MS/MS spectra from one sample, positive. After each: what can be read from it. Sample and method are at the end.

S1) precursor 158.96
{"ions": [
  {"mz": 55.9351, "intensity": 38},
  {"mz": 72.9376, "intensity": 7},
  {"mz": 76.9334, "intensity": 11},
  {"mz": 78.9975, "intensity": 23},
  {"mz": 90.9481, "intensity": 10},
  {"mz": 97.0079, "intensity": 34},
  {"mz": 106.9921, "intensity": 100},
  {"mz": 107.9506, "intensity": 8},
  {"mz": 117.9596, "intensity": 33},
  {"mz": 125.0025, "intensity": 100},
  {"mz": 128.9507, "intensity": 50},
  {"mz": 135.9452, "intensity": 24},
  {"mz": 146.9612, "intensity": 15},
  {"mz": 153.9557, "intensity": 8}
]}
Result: Reads as calcium adduct ion (CaC4H2NO2Na+). RT 269 s.

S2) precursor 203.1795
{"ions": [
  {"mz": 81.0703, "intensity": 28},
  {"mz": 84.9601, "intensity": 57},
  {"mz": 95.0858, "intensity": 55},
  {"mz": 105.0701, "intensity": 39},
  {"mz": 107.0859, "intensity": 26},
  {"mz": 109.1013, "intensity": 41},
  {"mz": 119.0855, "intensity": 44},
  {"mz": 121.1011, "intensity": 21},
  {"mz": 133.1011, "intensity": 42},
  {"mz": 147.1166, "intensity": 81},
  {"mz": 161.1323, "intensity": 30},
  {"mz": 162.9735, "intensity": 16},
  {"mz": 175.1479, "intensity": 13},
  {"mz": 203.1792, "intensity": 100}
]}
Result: Fragments with one fitting formula: 161.1323 C12H17+, 147.1166 C11H15+, 133.1011 C10H13+, 119.0855 C9H11+, 109.1013 C8H13+, 107.0859 C8H11+, 105.0701 C8H9+, 95.0858 C7H11+, 81.0703 C6H9+. RT 270 s.

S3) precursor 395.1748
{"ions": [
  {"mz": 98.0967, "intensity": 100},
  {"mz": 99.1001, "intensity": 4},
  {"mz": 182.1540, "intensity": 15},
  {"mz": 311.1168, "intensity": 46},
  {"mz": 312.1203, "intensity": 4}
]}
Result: Fragments with one fitting formula: 98.0967 C6H12N+. RT 270 s.

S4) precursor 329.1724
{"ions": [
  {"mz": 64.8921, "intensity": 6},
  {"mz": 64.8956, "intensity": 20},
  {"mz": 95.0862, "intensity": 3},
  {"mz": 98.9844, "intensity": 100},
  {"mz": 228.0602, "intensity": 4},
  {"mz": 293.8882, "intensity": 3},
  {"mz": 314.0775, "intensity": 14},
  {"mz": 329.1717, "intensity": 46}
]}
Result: Unknown. RT 270 s.

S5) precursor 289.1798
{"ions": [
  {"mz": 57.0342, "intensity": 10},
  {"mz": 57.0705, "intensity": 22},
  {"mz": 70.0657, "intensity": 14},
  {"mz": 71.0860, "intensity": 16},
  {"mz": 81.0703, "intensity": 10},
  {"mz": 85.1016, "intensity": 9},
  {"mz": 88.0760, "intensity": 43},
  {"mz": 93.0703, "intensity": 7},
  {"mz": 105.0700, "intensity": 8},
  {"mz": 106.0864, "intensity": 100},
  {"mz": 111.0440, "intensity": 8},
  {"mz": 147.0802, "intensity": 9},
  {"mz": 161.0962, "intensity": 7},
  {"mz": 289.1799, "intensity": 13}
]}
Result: Fragments with one fitting formula: 111.0440 C6H7O2+, 105.0700 C8H9+, 93.0703 C7H9+, 88.0760 C4H10NO+, 85.1016 C6H13+, 81.0703 C6H9+, 71.0860 C5H11+, 70.0657 C4H8N+, 57.0705 C4H9+. RT 271 s.

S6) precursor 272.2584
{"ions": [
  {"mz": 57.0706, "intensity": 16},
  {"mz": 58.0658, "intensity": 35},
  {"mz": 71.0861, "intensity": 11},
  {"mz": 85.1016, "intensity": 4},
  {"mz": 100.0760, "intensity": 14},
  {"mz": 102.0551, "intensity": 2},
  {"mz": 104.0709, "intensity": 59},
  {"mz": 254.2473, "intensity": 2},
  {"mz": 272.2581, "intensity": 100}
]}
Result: Fragments with one fitting formula: 104.0709 C4H10NO2+, 100.0760 C5H10NO+, 85.1016 C6H13+, 71.0861 C5H11+. RT 272 s.

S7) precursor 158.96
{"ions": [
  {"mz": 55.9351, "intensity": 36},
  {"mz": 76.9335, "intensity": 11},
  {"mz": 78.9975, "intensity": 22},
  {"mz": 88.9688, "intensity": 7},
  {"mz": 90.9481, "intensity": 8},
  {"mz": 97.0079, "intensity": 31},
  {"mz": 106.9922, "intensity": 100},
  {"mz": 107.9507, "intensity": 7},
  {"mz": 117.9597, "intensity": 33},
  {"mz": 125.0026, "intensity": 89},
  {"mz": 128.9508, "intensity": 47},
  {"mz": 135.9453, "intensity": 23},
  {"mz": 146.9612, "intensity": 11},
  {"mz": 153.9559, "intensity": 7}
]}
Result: Reads as calcium adduct ion (CaC4H2NO2Na+). RT 273 s.

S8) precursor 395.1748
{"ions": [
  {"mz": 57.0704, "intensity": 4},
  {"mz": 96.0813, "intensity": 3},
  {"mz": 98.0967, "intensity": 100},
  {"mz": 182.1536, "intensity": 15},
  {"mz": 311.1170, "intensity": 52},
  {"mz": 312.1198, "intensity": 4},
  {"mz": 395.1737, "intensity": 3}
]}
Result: Fragments with one fitting formula: 98.0967 C6H12N+. RT 274 s.

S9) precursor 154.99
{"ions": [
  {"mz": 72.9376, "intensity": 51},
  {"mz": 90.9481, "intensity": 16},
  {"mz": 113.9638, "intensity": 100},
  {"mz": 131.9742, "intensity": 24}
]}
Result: Likely inorganic or metal-containing ion. RT 275 s.

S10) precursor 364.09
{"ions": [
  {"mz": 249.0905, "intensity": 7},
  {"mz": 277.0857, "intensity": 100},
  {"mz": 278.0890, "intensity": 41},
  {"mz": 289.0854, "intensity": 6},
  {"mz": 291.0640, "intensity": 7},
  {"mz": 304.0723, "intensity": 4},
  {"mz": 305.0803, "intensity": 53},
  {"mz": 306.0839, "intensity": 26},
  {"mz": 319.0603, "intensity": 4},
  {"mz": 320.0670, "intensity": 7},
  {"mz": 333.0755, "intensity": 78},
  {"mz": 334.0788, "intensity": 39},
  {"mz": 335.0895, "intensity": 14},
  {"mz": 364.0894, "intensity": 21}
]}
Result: Composition C21H15O6+; not identified further. The selected precursor is its M+1 isotope peak. RT 276 s.

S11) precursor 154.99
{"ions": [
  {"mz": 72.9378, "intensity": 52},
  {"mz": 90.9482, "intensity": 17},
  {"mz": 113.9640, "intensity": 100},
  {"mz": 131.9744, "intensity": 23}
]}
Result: Likely inorganic or metal-containing ion. RT 279 s.

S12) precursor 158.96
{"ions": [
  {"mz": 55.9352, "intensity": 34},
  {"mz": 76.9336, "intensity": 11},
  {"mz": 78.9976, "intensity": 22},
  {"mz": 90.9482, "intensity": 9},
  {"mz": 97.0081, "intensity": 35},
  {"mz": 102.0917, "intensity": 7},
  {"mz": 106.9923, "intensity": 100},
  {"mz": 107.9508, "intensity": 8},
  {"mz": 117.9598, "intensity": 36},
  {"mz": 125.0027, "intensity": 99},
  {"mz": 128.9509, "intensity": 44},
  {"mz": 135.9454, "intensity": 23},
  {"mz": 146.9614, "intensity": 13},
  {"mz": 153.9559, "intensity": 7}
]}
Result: Reads as calcium adduct ion (CaC4H2NO2Na+). RT 279 s.

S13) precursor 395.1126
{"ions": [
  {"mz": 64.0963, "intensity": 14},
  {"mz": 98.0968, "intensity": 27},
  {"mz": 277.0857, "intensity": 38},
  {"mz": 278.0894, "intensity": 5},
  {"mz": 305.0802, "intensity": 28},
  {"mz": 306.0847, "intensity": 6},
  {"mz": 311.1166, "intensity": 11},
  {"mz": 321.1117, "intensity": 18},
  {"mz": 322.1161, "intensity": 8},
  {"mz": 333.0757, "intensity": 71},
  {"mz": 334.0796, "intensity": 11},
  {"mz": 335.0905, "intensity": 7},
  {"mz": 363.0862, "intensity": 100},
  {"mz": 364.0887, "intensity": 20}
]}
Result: Fragments with one fitting formula: 98.0968 C6H12N+. RT 279 s.

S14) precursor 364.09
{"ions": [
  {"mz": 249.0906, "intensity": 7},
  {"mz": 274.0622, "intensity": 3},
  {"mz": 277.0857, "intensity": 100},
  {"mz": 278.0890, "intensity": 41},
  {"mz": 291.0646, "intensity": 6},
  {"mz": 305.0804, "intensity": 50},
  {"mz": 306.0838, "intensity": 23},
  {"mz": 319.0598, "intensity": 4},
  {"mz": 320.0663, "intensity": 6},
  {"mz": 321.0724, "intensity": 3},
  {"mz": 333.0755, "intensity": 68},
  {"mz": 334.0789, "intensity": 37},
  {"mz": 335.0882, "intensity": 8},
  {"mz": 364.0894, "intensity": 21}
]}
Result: Composition C21H15O6+; not identified further. The selected precursor is its M+1 isotope peak. RT 280 s.

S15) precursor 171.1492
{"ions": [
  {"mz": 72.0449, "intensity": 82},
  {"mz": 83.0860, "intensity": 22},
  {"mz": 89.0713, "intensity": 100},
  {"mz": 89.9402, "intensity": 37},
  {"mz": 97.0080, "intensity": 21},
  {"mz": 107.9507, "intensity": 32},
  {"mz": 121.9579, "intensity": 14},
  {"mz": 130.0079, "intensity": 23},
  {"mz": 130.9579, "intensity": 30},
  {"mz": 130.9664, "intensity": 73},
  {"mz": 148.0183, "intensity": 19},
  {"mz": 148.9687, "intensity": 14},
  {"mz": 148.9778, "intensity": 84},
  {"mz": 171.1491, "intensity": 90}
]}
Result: Fragments with one fitting formula: 89.0713 C3H9N2O+, 83.0860 C6H11+, 72.0449 C3H6NO+. RT 281 s.

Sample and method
Species: Euphorbiaceae
Acquired on: Q-Exactive Plus
Preparation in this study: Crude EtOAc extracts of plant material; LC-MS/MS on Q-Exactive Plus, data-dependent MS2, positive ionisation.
Extract: ethyl acetate
Method: Q-Exactive Plus, ddMS2, positive mode
Setting: New Caledonia
Material: plant crude extract
Project: New Caledonian Euphorbiaceae part2
